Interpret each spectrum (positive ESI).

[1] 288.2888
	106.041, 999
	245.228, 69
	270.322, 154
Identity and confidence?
The ion is C17H38NO2+. Eluted at 444 s.

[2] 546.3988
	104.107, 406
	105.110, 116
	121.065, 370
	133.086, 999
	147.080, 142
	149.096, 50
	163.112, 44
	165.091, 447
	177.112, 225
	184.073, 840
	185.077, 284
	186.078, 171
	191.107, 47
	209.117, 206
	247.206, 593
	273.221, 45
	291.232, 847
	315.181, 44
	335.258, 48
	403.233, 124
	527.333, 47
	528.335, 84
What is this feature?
Fragments with one fitting formula: 133.086 C6H13O3+, 121.065 C8H9O+, 104.107 C5H14NO+. Eluted at 395 s.

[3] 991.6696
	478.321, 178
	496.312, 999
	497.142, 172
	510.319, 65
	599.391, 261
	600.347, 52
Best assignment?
The ion is C48H101N2O14P2+. A better scan would help confirm this. Eluted at 443 s.

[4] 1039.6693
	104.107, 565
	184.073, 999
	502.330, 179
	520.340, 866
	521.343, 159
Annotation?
Fragment formulas: 184.073 C5H15NO4P+, 104.107 C5H14NO+. Ion formula probably C52H101N2O14P2+. Likely class: Glycerophospholipids. Eluted at 406 s.

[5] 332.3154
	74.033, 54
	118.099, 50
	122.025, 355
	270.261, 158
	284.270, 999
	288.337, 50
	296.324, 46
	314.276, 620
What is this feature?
Ion formula probably C19H42NO3+. A better scan would help confirm this. Eluted at 441 s.

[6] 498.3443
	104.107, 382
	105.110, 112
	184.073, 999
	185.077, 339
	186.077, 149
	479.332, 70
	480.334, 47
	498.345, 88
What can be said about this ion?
Ion formula probably C24H51NO7P+. The selected precursor is its M+2 isotope peak. Eluted at 452 s.

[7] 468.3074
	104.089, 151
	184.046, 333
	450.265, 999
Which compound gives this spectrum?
Ion formula probably C22H47NO7P+. Some main peaks are unassigned, so the spectrum may be mixed. Eluted at 369 s.

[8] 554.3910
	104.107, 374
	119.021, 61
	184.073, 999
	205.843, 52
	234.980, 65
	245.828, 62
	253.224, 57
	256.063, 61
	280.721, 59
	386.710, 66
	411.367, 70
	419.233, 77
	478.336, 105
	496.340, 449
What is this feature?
Ion formula probably C26H57N3O7P+. A better scan would help confirm this. Eluted at 445 s.

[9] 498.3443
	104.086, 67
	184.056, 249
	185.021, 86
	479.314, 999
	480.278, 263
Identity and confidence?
Ion formula probably C24H51NO7P+. The selected precursor is its M+2 isotope peak. Eluted at 452 s.

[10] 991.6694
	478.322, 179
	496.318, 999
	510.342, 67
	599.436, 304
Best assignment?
The ion is C48H101N2O14P2+. A better scan would help confirm this. Eluted at 452 s.

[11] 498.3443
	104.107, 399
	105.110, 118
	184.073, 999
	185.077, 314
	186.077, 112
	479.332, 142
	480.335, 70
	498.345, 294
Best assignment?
Ion formula probably C24H51NO7P+. The selected precursor is its M+2 isotope peak. Eluted at 443 s.

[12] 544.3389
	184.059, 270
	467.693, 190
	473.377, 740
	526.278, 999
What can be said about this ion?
The ion is C28H51NO7P+. A better scan would help confirm this. Some main peaks are unassigned, so the spectrum may be mixed. Eluted at 395 s.

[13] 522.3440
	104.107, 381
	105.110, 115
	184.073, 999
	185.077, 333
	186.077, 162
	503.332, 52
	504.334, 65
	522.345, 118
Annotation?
Tentatively the lipid LPC 18:2 (C26H50NO7P, [M+H]+). The selected precursor is its M+2 isotope peak. Eluted at 406 s.

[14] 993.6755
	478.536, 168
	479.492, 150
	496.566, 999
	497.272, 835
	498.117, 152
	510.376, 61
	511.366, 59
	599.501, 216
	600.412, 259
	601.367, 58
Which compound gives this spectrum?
The ion is C48H101N2O14P2+. The selected precursor is its M+2 isotope peak. Eluted at 445 s.

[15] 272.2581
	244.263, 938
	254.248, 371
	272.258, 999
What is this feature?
C16H34NO2+; most likely C16H33NO2 as [M+H]+. No structure assigned. Eluted at 438 s.

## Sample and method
Organism or sample type: Homo sapiens
Extract: modified Folch chloroform/methanol
Material: plasma
Method: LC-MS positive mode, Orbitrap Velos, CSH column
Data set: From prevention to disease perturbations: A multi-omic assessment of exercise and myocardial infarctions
